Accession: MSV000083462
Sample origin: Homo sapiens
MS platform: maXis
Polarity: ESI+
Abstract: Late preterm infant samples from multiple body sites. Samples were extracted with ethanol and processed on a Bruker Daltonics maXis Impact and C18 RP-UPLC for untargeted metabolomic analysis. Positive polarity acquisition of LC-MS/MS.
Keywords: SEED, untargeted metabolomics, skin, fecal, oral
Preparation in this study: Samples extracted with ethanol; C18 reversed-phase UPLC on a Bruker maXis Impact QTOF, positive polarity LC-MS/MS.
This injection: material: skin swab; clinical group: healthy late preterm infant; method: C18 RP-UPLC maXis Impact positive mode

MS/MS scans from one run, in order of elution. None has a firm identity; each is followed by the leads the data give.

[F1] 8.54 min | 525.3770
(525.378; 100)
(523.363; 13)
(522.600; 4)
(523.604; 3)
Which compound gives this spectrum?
Ion formula probably C28H54NaO7+. This scan alone may not settle the call.

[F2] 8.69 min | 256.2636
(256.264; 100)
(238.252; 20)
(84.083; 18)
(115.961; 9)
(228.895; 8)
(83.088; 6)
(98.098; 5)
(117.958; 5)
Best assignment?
A weak lead: SPB 16:1;O, C16H33NO, [M+H]+.
Peak formulas, by exact mass: 84.083 C5H10N+; 98.098 C6H12N+; 238.252 C16H32N+ (H2O lost); 256.264 C16H34NO+ precursor

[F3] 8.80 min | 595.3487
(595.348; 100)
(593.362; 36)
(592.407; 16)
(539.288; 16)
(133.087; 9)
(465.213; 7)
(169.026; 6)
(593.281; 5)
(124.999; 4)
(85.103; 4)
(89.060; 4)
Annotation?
Losses from the precursor: C4H8 to 539.288. Low-mass fragments fit 89.060 C4H9O2+, 85.103 C6H13+.

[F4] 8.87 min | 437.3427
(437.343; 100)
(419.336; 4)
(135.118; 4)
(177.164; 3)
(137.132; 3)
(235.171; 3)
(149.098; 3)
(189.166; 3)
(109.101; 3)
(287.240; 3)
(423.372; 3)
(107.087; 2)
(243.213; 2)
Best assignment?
Ion formula probably C30H45O2+.
Peak formulas, by exact mass: 107.087 C8H11+; 109.101 C8H13+; 135.118 C10H15+; 137.132 C10H17+; 177.164 C13H21+; 189.166 C14H21+; 235.171 C15H23O2+; 243.213 C18H27+; 287.240 C20H31O+; 419.336 C30H43O+ (H2O lost); 437.343 C30H45O2+ precursor

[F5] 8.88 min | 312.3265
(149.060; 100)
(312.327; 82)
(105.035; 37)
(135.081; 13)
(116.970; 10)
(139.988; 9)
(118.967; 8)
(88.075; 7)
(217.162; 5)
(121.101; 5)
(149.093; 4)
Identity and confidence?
Ion formula C20H42NO+; adduct and structure open. This scan alone may not settle the call. Much of the strong signal is not assigned to this ion.

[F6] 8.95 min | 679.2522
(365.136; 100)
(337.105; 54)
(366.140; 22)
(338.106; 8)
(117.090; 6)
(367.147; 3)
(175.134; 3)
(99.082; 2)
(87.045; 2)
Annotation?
Candidate ion formulas, none certain: C40H39O10+, score 0.12; C29H43O18+, score 0.08.

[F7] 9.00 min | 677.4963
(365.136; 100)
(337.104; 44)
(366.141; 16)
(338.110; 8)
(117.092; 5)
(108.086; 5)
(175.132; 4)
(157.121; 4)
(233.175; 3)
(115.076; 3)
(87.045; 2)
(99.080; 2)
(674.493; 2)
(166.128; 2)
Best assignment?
Candidate ion formulas, none certain: C38H70NaO8+, score 0.13.

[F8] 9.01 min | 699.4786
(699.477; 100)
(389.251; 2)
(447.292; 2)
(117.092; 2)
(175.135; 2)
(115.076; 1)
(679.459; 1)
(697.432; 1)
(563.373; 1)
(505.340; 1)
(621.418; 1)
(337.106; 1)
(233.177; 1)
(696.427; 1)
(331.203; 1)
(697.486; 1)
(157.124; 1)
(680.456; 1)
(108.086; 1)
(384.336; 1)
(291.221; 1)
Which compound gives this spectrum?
Ion formula probably C38H69NO8P+. What was isolated is the M+1 isotope of that ion.
